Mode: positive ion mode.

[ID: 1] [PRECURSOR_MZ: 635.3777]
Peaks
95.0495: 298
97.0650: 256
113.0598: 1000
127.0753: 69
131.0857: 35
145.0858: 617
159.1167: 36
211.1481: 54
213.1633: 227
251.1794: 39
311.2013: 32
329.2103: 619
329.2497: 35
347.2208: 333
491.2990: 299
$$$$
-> Tentatively COC1CC(OC2C(C)OC(OC3CCC4(C)C(=CCC5C4CCC46C(=O)OC(C)C4CCC56O)C3)CC2OC)OC(C)C1O or a related isomer (C35H54O10, [M+H]+). Class: Steroids and steroid derivatives. Retention 7.2 min.
Peak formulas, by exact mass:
- 95.0495 C6H7O+
- 97.0650 C6H9O+
- 113.0598 C6H9O2+
- 127.0753 C7H11O2+
- 145.0858 C7H13O3+
- 211.1481 C16H19+
- 213.1633 C16H21+
- 329.2103 C21H29O3+
- 347.2208 C21H31O4+
- 491.2990 C28H43O7+ (C7H12O3 lost)
Chance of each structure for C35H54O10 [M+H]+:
- COC1CC(OC2C(C)OC(OC3CCC4(C)C(=CCC5C4CCC46C(=O)OC(C)C4CCC56O)C3)CC2OC)OC(C)C1O (48%)
- other (52%)

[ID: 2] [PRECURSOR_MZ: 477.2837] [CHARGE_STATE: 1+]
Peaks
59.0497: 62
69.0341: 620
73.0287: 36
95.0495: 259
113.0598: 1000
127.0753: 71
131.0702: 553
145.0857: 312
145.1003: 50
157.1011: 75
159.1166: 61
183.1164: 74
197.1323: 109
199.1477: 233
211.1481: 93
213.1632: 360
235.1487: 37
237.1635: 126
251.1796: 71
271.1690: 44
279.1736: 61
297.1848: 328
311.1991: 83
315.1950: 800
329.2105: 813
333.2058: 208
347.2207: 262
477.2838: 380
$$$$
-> Likely formula C27H40O7 ([M+H]+, ion C27H41O7+). Retention 6.6 min.
Peak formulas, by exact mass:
- 59.0497 C3H7O+
- 69.0341 C4H5O+
- 95.0495 C6H7O+
- 113.0598 C6H9O2+
- 127.0753 C7H11O2+
- 131.0702 C6H11O3+
- 145.0857 C7H13O3+
- 145.1003 C11H13+
- 157.1011 C12H13+
- 159.1166 C12H15+
- 183.1164 C14H15+
- 197.1323 C15H17+
- 199.1477 C15H19+
- 211.1481 C16H19+
- 213.1632 C16H21+
- 237.1635 C18H21+
- 251.1796 C19H23+
- 271.1690 C18H23O2+
- 297.1848 C20H25O2+ (C7H16O5 lost)
- 311.1991 C21H27O2+ (C6H14O5 lost)
- 315.1950 C20H27O3+ (C7H14O4 lost)
- 329.2105 C21H29O3+ (C6H12O4 lost)
- 333.2058 C20H29O4+ (C7H12O3 lost)
- 347.2207 C21H31O4+ (C6H10O3 lost)
- 477.2838 C27H41O7+ precursor

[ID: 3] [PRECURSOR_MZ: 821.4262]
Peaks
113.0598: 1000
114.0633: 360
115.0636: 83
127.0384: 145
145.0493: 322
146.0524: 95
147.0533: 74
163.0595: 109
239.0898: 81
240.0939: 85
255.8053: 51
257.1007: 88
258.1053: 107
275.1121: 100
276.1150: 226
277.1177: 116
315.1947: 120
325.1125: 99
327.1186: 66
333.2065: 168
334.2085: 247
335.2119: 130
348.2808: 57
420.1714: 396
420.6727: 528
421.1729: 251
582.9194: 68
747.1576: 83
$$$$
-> Best ion formula, uncertain: C41H66NaO15+. A better scan would help confirm this. Retention 5.4 min.
Peak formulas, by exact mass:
- 113.0598 C6H9O2+
- 127.0384 C6H7O3+
- 163.0595 C6H11O5+
- 239.0898 C10H16NaO5+
- 257.1007 C12H17O6+
- 275.1121 C12H19O7+
- 276.1150 C19H16O2+•
- 315.1947 C20H27O3+
- 325.1125 C12H21O10+
- 327.1186 C17H20NaO5+
- 333.2065 C20H29O4+
- 420.1714 C29H24O3+•

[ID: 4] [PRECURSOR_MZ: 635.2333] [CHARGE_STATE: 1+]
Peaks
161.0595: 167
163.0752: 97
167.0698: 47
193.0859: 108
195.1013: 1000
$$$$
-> Ion formula C31H39O14+; adduct and structure open. A better scan would help confirm this. Retention 5.5 min.
Peak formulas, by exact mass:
- 161.0595 C10H9O2+
- 163.0752 C10H11O2+
- 167.0698 C9H11O3+
- 193.0859 C11H13O3+
- 195.1013 C11H15O3+

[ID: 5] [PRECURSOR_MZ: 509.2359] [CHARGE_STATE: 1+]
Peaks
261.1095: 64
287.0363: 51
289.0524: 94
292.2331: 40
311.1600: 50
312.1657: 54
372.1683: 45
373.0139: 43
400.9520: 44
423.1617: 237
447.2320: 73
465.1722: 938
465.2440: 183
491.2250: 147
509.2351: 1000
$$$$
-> Best ion formula, uncertain: C24H38NaO10+. A better scan would help confirm this. Retention 5.8 min.
Peak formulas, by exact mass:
- 261.1095 C13H18NaO4+
- 287.0363 C9H12NaO9+
- 289.0524 C9H14NaO9+
- 311.1600 C18H24NaO3+ (C6H14O7 lost)
- 423.1617 C19H28NaO9+ (C5H10O lost)
- 465.1722 C21H30NaO10+ (C3H8 lost)
- 465.2440 C23H38NaO8+ (CO2 lost)
- 491.2250 C24H36NaO9+ (H2O lost)
- 509.2351 C24H38NaO10+ precursor

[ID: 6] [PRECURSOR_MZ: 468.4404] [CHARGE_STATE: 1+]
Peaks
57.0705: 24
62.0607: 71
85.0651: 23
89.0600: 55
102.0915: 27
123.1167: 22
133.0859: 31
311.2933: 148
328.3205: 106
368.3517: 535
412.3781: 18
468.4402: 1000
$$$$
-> Likely CCCCCCCCCCCCCCCCCC(=O)OCCN1C(C)(C)CC(O)CC1(C)C or a close isomer (C29H57NO3, [M+H]+). Retention 7.6 min.
Peak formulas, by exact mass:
- 57.0705 C4H9+
- 62.0607 C2H8NO+
- 85.0651 C5H9O+
- 102.0915 C5H12NO+
- 123.1167 C9H15+
- 311.2933 C20H39O2+ (C9H19NO lost)
- 328.3205 C20H42NO2+ (C9H16O lost)
- 368.3517 C23H46NO2+ (C6H12O lost)
- 468.4402 C29H58NO3+ precursor
Chance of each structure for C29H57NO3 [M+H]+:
- CCCCCCCCCCCCCCCCCC(=O)OCCN1C(C)(C)CC(O)CC1(C)C (71%)
- other (29%)

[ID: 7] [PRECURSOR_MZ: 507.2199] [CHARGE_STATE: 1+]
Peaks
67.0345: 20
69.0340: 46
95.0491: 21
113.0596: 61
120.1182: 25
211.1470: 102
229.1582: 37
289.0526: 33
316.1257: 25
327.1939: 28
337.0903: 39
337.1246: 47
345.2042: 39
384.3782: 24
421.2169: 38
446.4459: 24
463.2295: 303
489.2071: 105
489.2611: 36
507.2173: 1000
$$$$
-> Best ion formula, uncertain: C24H36NaO10+. Retention 5.9 min.
Peak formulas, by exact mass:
- 69.0340 C4H5O+
- 95.0491 C6H7O+
- 113.0596 C6H9O2+
- 211.1470 C16H19+
- 229.1582 C16H21O+
- 289.0526 C9H14NaO9+
- 337.1246 C15H22NaO7+ (C9H14O3 lost)
- 463.2295 C23H36NaO8+ (CO2 lost)
- 489.2071 C24H34NaO9+ (H2O lost)
- 507.2173 C24H36NaO10+ precursor

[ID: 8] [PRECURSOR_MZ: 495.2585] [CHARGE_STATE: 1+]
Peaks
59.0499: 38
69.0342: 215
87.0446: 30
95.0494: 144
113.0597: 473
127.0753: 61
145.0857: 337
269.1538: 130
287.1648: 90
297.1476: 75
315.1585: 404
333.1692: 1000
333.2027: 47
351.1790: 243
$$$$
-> Best ion formula, uncertain: C26H39O9+. Retention 5.4 min.
Peak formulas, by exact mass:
- 69.0342 C4H5O+
- 95.0494 C6H7O+
- 113.0597 C6H9O2+
- 127.0753 C7H11O2+
- 145.0857 C7H13O3+
- 269.1538 C18H21O2+
- 287.1648 C18H23O3+
- 315.1585 C19H23O4+ (C7H16O5 lost)
- 333.1692 C19H25O5+ (C7H14O4 lost)
- 351.1790 C19H27O6+ (C7H12O3 lost)

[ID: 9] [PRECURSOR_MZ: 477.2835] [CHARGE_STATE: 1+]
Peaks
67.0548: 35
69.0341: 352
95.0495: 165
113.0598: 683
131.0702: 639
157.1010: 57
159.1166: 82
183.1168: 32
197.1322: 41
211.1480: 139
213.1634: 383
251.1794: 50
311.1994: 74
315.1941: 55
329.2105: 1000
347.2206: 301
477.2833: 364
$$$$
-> Likely formula C27H40O7 ([M+H]+, ion C27H41O7+). Retention 7.1 min.
Peak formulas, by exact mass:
- 69.0341 C4H5O+
- 95.0495 C6H7O+
- 113.0598 C6H9O2+
- 131.0702 C6H11O3+
- 157.1010 C12H13+
- 159.1166 C12H15+
- 197.1322 C15H17+
- 211.1480 C16H19+
- 213.1634 C16H21+
- 251.1794 C19H23+
- 311.1994 C21H27O2+ (C6H14O5 lost)
- 315.1941 C20H27O3+ (C7H14O4 lost)
- 329.2105 C21H29O3+ (C6H12O4 lost)
- 347.2206 C21H31O4+ (C6H10O3 lost)
- 477.2833 C27H41O7+ precursor

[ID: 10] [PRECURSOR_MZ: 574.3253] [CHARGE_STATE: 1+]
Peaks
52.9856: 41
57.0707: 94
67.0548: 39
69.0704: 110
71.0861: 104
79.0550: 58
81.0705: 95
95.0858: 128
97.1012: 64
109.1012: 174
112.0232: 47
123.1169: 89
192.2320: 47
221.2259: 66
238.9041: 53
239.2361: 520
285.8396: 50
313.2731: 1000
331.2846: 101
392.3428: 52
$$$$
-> A weak lead: SQMG 16:0, C25H48O11S, [M+NH4]+. Retention 7.1 min.
Peak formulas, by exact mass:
- 57.0707 C4H9+
- 69.0704 C5H9+
- 71.0861 C5H11+
- 79.0550 C6H7+
- 81.0705 C6H9+
- 95.0858 C7H11+
- 97.1012 C7H13+
- 109.1012 C8H13+
- 123.1169 C9H15+
- 221.2259 C16H29+
- 239.2361 C16H31O+
- 313.2731 C19H37O3+
- 331.2846 C19H39O4+

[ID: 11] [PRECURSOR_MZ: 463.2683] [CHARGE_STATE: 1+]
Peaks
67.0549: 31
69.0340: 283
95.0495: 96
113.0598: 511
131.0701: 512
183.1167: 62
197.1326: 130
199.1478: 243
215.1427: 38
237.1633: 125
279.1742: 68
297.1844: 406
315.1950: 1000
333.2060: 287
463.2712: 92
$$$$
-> Likely formula C26H38O7 ([M+H]+, ion C26H39O7+). Retention 6.4 min.
Peak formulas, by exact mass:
- 69.0340 C4H5O+
- 95.0495 C6H7O+
- 113.0598 C6H9O2+
- 131.0701 C6H11O3+
- 183.1167 C14H15+
- 197.1326 C15H17+
- 199.1478 C15H19+
- 237.1633 C18H21+
- 297.1844 C20H25O2+ (C6H14O5 lost)
- 315.1950 C20H27O3+ (C6H12O4 lost)
- 333.2060 C20H29O4+ (C6H10O3 lost)
- 463.2712 C26H39O7+ precursor

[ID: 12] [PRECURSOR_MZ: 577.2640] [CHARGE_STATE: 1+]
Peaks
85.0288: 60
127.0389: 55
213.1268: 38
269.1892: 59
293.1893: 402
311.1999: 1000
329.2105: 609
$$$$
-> Likely formula C30H40O11 ([M+H]+, ion C30H41O11+). Class: Steroids and steroid derivatives. Retention 5.8 min.
Peak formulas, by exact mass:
- 85.0288 C4H5O2+
- 127.0389 C6H7O3+
- 269.1892 C19H25O+
- 293.1893 C21H25O+
- 311.1999 C21H27O2+
- 329.2105 C21H29O3+

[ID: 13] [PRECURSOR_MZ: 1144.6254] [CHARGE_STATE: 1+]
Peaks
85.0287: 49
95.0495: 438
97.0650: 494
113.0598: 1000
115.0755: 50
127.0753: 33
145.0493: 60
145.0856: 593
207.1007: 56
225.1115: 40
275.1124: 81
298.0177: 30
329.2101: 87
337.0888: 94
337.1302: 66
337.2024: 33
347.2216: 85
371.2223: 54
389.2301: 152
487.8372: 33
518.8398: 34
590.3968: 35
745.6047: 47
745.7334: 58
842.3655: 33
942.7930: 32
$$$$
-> Fragments with one fitting formula: 145.0856 C7H13O3+, 113.0598 C6H9O2+, 97.0650 C6H9O+, 95.0495 C6H7O+. Retention 7.3 min.

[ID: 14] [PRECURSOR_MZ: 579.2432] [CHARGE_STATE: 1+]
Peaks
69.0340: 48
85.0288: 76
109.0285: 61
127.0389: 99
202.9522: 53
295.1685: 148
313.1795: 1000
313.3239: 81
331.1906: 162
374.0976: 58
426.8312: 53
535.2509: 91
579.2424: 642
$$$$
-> Best ion formula, uncertain: C29H39O12+. Retention 5.4 min.
Peak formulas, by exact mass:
- 69.0340 C4H5O+
- 85.0288 C4H5O2+
- 109.0285 C6H5O2+
- 127.0389 C6H7O3+
- 295.1685 C20H23O2+
- 313.1795 C20H25O3+
- 331.1906 C20H27O4+
- 535.2509 C28H39O10+ (CO2 lost)
- 579.2424 C29H39O12+ precursor

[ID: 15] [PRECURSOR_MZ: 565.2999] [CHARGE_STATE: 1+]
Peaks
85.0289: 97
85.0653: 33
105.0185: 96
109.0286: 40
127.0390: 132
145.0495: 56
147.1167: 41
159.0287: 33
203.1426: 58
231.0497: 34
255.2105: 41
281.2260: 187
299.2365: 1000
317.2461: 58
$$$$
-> Likely formula C30H44O10 ([M+H]+, ion C30H45O10+). Class: Steroids and steroid derivatives. Retention 6.3 min.
Peak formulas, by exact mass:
- 85.0289 C4H5O2+
- 105.0185 C3H5O4+
- 127.0390 C6H7O3+
- 147.1167 C11H15+
- 203.1426 C14H19O+
- 255.2105 C19H27+
- 281.2260 C21H29+
- 299.2365 C21H31O+
- 317.2461 C21H33O2+
Chance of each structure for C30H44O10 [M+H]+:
- CC(=O)C1CCC2C3CC=C4CC(OC5OC(COC(=O)CC(=O)O)C(O)C(O)C5O)CCC4(C)C3CCC12C (in silico) (19%)
- other (81%)

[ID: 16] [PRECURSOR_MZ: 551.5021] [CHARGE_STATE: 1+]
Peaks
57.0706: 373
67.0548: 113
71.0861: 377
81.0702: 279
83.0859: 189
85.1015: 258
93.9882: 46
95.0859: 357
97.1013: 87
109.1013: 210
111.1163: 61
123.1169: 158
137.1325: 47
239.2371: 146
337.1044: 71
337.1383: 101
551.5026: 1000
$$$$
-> Best ion formula, uncertain: C35H67O4+. Retention 7.5 min.
Peak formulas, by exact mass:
- 57.0706 C4H9+
- 67.0548 C5H7+
- 71.0861 C5H11+
- 81.0702 C6H9+
- 83.0859 C6H11+
- 85.1015 C6H13+
- 95.0859 C7H11+
- 97.1013 C7H13+
- 109.1013 C8H13+
- 111.1163 C8H15+
- 123.1169 C9H15+
- 137.1325 C10H17+
- 239.2371 C16H31O+
- 551.5026 C35H67O4+ precursor

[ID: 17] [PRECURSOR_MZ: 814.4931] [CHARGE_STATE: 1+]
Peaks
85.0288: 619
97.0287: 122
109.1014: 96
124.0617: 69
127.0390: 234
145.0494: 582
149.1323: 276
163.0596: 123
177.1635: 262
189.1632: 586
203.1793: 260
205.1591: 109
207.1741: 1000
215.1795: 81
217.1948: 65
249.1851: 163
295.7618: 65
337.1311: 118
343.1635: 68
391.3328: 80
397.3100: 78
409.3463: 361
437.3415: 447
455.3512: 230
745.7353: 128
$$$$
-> Tentatively Caryocaroside II-1, CC1(C)CCC2(C(=O)O)CCC3(C)C(=CCC4C5(C)CCC(OC6OC(CO)C(O)C(OC7OC(CO)C(O)C(O)C7O)C6O)C(C)(CO)C5CCC43C)C2C1 or a related isomer (C42H68O14, [M+NH4]+). Class: Prenol lipids. Retention 6.2 min.
Peak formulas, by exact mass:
- 85.0288 C4H5O2+
- 97.0287 C5H5O2+
- 109.1014 C8H13+
- 127.0390 C6H7O3+
- 149.1323 C11H17+
- 163.0596 C6H11O5+
- 177.1635 C13H21+
- 189.1632 C14H21+
- 203.1793 C15H23+
- 205.1591 C14H21O+
- 207.1741 C14H23O+
- 215.1795 C16H23+
- 217.1948 C16H25+
- 249.1851 C16H25O2+
- 337.1311 C20H19NO4+•
- 397.3100 C27H41O2+
- 409.3463 C29H45O+
- 437.3415 C30H45O2+
- 455.3512 C30H47O3+

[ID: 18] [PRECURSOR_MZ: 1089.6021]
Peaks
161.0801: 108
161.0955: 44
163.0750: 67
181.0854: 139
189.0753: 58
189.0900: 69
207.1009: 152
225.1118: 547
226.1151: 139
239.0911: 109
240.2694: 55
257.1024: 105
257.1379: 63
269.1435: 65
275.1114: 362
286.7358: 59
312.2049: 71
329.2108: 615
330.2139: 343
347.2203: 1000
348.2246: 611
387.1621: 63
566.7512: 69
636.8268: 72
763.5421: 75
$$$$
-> Likely formula C54H86O21 ([M+NH4]+, ion C54H90NO21+). The selected precursor is its M+1 isotope peak. Retention 6.5 min.

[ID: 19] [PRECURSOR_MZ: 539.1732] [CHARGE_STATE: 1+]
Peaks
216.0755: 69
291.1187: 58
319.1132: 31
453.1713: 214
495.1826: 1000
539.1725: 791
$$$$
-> Losses from the precursor: CO2 to 495.1826, C3H2O3 to 453.1713. Retention 5.5 min.

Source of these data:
Source: Pachypodium succulentum
MS platform: Orbitrap Fusion
Study design: Survey of n-butanol extracts of many plant species and tissues (leaf, stem, flower) collected from a botanical garden, analysed by LC-MS/MS for plant peptides and metabolites. Each species and tissue is mostly a single extract, so the design does not support matched comparisons.
Sample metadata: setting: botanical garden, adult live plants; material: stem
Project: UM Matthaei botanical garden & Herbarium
Keywords: Plant peptides
